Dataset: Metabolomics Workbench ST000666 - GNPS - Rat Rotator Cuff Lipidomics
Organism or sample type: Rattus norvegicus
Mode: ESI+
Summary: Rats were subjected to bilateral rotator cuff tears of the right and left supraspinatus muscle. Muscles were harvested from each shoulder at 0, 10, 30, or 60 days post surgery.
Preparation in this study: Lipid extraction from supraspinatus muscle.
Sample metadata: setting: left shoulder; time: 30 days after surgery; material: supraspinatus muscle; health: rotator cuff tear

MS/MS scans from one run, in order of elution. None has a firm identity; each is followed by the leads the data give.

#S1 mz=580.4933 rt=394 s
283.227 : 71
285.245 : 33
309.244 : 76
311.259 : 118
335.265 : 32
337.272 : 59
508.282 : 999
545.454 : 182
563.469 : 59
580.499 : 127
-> Composition C35H66NO5+; not identified further. Some main peaks are unassigned, so the spectrum may be mixed.

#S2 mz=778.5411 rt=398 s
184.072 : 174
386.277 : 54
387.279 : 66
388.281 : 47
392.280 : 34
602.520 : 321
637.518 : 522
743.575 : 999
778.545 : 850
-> Best ion formula, uncertain: C44H77NO8P+. A better scan would help confirm this.

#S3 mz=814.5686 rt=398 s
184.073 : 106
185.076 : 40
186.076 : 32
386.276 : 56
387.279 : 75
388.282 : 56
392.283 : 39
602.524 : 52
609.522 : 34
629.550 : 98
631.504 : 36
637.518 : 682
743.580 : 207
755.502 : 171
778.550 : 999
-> Likely the lipid PC O-38:6 (C46H82NO7P, [M+Na]+). Another ion of the same compound would help confirm this.
Fragment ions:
755.502 C43H73NaO7P+ loss of C3H9N
388.282 C22H39NNaO3+

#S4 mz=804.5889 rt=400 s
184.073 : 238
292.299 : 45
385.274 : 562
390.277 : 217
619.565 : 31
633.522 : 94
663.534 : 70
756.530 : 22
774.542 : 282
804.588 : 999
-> Best ion formula, uncertain: C47H83NO7P+.
Fragment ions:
804.588 C47H83NO7P+ precursor
774.542 C45H77NO7P+ loss of C2H6
619.565 C40H75O4+
390.277 C20H41NO4P+
292.299 C20H38N+
184.073 C5H15NO4P+

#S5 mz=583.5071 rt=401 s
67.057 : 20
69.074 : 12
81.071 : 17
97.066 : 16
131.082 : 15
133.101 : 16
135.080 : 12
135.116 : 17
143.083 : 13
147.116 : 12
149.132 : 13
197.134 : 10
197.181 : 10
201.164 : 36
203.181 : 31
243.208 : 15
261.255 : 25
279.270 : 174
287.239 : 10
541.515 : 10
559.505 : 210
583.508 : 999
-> Low-mass fragments fit 147.116 C11H15+, 135.116 C10H15+, 133.101 C10H13+, 97.066 C6H9O+, 81.071 C6H9+.

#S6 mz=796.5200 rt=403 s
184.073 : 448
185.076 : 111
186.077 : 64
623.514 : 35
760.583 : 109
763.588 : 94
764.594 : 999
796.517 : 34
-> Best ion formula, uncertain: C45H76NNaO7P+. Another ion of the same compound would help confirm this.

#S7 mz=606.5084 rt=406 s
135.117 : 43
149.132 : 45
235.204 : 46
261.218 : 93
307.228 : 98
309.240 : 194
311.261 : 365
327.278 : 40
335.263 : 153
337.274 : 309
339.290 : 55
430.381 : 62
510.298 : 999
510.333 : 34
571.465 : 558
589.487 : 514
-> Composition C37H68NO5+; not identified further.

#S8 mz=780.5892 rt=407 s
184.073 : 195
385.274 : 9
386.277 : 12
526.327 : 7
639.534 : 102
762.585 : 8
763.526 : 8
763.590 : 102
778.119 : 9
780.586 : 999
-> Best ion formula, uncertain: C45H83NO7P+.
Fragment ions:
780.586 C45H83NO7P+ precursor
763.590 C45H82NO6P+•
184.073 C5H15NO4P+

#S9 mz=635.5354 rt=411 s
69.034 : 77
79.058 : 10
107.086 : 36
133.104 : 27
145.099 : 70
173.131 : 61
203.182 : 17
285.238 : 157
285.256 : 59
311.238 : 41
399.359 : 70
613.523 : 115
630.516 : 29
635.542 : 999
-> Low-mass fragments fit 107.086 C8H11+, 69.034 C4H5O+.

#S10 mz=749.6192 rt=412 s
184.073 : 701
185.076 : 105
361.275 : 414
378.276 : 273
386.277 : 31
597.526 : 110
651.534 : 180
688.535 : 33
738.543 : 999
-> Best ion formula, uncertain: C41H86N2O7P+. A better scan would help confirm this.
Fragment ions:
651.534 C36H76O7P+ loss of C5H10N2
597.526 C40H69O3+
378.276 C19H41NO4P+
184.073 C5H15NO4P+

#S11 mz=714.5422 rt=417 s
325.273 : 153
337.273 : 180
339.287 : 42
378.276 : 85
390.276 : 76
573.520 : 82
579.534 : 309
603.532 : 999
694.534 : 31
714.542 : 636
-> Best ion formula, uncertain: C40H77NO7P+. Class: Glycerophospholipids. A better scan would help confirm this.
Fragment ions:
714.542 C40H77NO7P+ precursor
603.532 C39H71O4+
579.534 C37H71O4+
390.276 C20H41NO4P+
378.276 C19H41NO4P+
337.273 C21H37O3+
325.273 C20H37O3+

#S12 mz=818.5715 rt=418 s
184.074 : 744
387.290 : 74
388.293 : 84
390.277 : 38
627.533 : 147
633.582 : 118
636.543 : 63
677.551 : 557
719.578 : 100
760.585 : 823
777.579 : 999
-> Best ion formula, uncertain: C47H81NO8P+.

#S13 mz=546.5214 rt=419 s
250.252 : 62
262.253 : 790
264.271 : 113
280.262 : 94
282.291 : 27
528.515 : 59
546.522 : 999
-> Tentatively the lipid Cer 36:2;O2 (C36H69NO3, [M+H-H2O]+).
Fragment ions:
546.522 C36H68NO2+ precursor
528.515 C36H66NO+ loss of H2O
280.262 C18H34NO+
262.253 C18H32N+
250.252 C17H32N+

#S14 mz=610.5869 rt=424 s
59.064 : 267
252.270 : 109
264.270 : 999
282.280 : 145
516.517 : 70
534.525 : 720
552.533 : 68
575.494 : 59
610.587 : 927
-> Candidate ion formulas, none certain: C37H76N3O3+, score 0.09.

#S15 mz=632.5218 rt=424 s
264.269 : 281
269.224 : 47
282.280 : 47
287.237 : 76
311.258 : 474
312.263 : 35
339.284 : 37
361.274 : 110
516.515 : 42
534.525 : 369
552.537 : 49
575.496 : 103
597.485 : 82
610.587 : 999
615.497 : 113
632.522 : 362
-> Best ion formula, uncertain: C39H70NO5+. A better scan would help confirm this.
Fragment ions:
632.522 C39H70NO5+ precursor
615.497 C39H67O5+ loss of NH3
597.485 C39H65O4+ loss of H2O + NH3
534.525 C35H68NO2+ loss of C4H2O3
516.515 C35H66NO+
361.274 C23H37O3+
311.258 C19H35O3+
287.237 C20H31O+
282.280 C18H36NO+
264.269 C18H34N+
